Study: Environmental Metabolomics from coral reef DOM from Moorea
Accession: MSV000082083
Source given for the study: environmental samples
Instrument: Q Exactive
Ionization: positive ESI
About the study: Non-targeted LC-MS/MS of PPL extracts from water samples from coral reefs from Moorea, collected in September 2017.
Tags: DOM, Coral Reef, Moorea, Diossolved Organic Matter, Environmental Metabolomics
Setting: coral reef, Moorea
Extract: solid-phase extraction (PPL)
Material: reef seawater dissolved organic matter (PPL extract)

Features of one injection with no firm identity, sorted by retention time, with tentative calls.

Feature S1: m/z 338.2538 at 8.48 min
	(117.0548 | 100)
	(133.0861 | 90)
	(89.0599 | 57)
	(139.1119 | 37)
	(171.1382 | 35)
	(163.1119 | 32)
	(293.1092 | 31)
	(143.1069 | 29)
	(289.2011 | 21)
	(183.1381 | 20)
C16H36NO6+; most likely C16H32O6 as [M+NH4]+. No structure assigned. This scan alone may not settle the call. Confidence 0.85.
Peaks:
  289.2011 C15H29O5+
  183.1381 C11H19O2+
  171.1382 C10H19O2+
  163.1119 C11H15O+
  143.1069 C8H15O2+
  139.1119 C9H15O+
  133.0861 C6H13O3+
  117.0548 C5H9O3+
  89.0599 C4H9O2+

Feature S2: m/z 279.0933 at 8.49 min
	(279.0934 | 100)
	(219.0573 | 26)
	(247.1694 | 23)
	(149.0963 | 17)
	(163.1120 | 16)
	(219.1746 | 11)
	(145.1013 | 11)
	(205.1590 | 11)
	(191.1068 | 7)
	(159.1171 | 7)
The ion is C18H16OP+.

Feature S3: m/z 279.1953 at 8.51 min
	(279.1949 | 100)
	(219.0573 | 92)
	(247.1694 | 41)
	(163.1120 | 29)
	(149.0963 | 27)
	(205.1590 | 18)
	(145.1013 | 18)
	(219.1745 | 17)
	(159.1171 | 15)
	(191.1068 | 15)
The ion is C17H27O3+. Confidence 1.00.
Peaks:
  279.1949 C17H27O3+ precursor
  247.1694 C16H23O2+
  219.1745 C15H23O+
  205.1590 C14H21O+
  191.1068 C12H15O2+
  163.1120 C11H15O+
  159.1171 C12H15+
  149.0963 C10H13O+
  145.1013 C11H13+

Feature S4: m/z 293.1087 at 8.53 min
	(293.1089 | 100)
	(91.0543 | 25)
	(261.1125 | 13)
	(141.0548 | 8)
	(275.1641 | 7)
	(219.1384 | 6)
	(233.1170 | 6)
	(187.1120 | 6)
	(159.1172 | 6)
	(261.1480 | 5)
Ion formula probably C19H18OP+. This scan alone may not settle the call.

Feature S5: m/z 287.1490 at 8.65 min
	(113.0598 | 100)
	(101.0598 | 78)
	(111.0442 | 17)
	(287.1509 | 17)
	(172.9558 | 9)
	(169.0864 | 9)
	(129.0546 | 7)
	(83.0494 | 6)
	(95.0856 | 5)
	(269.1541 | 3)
Ion formula probably C14H23O6+. Confidence 0.52.
Peaks:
  287.1509 C14H23O6+ precursor
  169.0864 C9H13O3+
  129.0546 C6H9O3+
  113.0598 C6H9O2+
  111.0442 C6H7O2+
  101.0598 C5H9O2+
  95.0856 C7H11+
  83.0494 C5H7O+

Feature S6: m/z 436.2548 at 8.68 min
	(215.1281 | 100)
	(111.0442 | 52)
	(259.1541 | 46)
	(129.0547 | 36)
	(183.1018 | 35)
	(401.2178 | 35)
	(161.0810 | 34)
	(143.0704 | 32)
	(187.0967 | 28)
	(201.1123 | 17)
Likely (AA-BD)2 linear, O=C(O)CCCCC(=O)OCCCCOC(=O)CCCCC(=O)OCCCCO or a close isomer (C20H34O9, [M+NH4]+). Confidence 0.83.
Peaks:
  401.2178 C20H33O8+
  259.1541 C13H23O5+
  215.1281 C11H19O4+
  201.1123 C10H17O4+
  187.0967 C9H15O4+
  183.1018 C10H15O3+
  161.0810 C7H13O4+
  143.0704 C7H11O3+
  129.0547 C6H9O3+
  111.0442 C6H7O2+

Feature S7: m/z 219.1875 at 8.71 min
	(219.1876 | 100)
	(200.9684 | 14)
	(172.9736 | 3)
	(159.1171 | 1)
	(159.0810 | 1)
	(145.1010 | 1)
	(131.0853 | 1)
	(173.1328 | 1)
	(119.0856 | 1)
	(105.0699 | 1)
By mass alone: 159.1171 C12H15+. Formula: undetermined. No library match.

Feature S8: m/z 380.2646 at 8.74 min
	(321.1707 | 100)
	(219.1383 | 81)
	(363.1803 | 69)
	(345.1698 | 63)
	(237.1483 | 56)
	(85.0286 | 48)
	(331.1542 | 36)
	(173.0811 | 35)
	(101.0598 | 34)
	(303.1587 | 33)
Ion formula probably C18H38NO7+.

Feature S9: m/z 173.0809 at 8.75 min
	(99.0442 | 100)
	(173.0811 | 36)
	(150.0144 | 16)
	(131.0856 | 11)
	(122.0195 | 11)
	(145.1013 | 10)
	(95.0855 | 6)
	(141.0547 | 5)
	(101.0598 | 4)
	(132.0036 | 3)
Ion formula probably C8H13O4+. Confidence 0.54.
Peaks:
  173.0811 C8H13O4+ precursor
  141.0547 C7H9O3+
  99.0442 C5H7O2+
  95.0855 C7H11+

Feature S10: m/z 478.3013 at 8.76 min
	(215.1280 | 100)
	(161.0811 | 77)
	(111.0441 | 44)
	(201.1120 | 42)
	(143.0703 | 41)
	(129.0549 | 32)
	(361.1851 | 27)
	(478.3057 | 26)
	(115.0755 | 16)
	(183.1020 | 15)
C23H44NO9+; most likely C23H40O9 as [M+NH4]+. No structure assigned. Confidence 0.86.
Peaks:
  478.3057 C23H44NO9+ precursor
  361.1851 C17H29O8+
  215.1280 C11H19O4+
  201.1120 C10H17O4+
  183.1020 C10H15O3+
  161.0811 C7H13O4+
  143.0703 C7H11O3+
  129.0549 C6H9O3+
  115.0755 C6H11O2+
  111.0441 C6H7O2+

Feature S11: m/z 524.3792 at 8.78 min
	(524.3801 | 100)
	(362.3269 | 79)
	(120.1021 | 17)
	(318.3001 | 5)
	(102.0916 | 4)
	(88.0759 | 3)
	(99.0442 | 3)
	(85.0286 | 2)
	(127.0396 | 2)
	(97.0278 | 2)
Mass differences fit C6H10O5 to 362.3269. By mass alone: 120.1021 C5H14NO2+, 102.0916 C5H12NO+. Ranked ion formulas (unconfirmed): C26H54NO9+, score 0.48. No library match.

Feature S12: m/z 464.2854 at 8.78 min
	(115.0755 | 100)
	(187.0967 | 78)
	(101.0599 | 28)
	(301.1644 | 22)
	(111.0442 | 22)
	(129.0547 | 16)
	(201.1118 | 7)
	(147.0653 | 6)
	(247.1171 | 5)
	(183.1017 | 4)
C22H42NO9+; most likely C22H38O9 as [M+NH4]+. No structure assigned. This scan alone may not settle the call. Confidence 0.89.
Peaks:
  301.1644 C15H25O6+
  247.1171 C11H19O6+
  201.1118 C10H17O4+
  187.0967 C9H15O4+
  183.1017 C10H15O3+
  147.0653 C6H11O4+
  129.0547 C6H9O3+
  115.0755 C6H11O2+
  111.0442 C6H7O2+
  101.0599 C5H9O2+

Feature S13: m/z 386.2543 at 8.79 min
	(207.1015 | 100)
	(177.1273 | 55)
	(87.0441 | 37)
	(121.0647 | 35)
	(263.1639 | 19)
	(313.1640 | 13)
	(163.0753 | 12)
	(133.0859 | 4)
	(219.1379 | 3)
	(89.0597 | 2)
Likely Cc1cc(CCC(=O)OCCOCCOCCO)cc(C(C)(C)C)c1O (C20H32O6, [M+NH4]+). Class: Benzene and substituted derivatives. Confidence 0.80.
Structure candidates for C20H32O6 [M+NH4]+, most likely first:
  Cc1cc(CCC(=O)OCCOCCOCCO)cc(C(C)(C)C)c1O (80%)
  something else (20%)
Peaks:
  207.1015 C12H15O3+
  177.1273 C12H17O+ from *Cc1cc(C)c(O)c(C(C)(C)C)c1
  163.0753 C10H11O2+
  121.0647 C8H9O+
  87.0441 C4H7O2+

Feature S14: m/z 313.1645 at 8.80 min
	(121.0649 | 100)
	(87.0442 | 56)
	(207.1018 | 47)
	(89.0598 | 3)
C16H25O6+; most likely C16H24O6 as [M+H]+. No structure assigned. Confidence 0.85.
Structure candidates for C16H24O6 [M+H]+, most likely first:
  COc1ccc(CCC(=O)OCCOCCOCCO)cc1 (in silico) (16%)
  something else (84%)
Peaks:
  207.1018 C12H15O3+
  121.0649 C8H9O+
  87.0442 C4H7O2+

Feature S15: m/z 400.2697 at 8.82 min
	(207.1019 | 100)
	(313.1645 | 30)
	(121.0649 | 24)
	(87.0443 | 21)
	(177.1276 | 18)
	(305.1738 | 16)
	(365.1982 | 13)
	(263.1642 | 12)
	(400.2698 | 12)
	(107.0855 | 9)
Tentatively COCCOCCOCCOC(=O)CCc1cc(C)c(O)c(C(C)(C)C)c1 (C21H34O6, [M+NH4]+). Confidence 0.52.
Structure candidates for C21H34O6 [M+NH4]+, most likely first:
  COCCOCCOCCOC(=O)CCc1cc(C)c(O)c(C(C)(C)C)c1 (52%)
  something else (48%)
Peaks:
  400.2698 C21H38NO6+ precursor
  313.1645 C16H25O6+
  207.1019 C12H15O3+
  177.1276 C12H17O+
  121.0649 C8H9O+
  107.0855 C8H11+
  87.0443 C4H7O2+
